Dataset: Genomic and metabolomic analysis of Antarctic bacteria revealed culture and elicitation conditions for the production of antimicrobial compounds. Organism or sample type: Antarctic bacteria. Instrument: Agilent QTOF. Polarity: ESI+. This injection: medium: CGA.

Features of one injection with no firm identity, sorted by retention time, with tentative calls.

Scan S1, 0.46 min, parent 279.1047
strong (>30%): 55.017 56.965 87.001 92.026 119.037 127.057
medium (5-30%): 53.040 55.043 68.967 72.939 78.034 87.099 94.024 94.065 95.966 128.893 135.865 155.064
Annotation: By mass alone: 78.034 C5H4N+, 55.017 C3H3O+, 53.040 C4H5+. No formula scored well. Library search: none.

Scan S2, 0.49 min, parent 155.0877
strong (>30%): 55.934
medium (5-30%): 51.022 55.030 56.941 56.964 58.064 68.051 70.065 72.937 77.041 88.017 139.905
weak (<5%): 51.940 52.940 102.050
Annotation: By mass alone: 58.064 C3H8N+. No formula scored well. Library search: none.

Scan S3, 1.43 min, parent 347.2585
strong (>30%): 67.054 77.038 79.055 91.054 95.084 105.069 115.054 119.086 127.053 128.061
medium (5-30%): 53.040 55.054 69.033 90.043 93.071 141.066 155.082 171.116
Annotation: Best ion formula, uncertain: C22H35O3+. Confidence 0.68.
Peak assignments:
53.040 C4H5+
55.054 C4H7+
67.054 C5H7+
69.033 C4H5O+
77.038 C6H5+
79.055 C6H7+
91.054 C7H7+
95.084 C7H11+
105.069 C8H9+
115.054 C9H7+
119.086 C9H11+
127.053 C10H7+
171.116 C13H15+

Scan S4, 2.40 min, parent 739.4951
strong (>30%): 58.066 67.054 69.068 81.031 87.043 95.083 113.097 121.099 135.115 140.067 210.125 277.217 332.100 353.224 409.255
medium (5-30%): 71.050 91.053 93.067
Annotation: By mass alone: 113.097 C7H13O+, 87.043 C4H7O2+, 58.066 C3H8N+. No formula scored well. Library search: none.
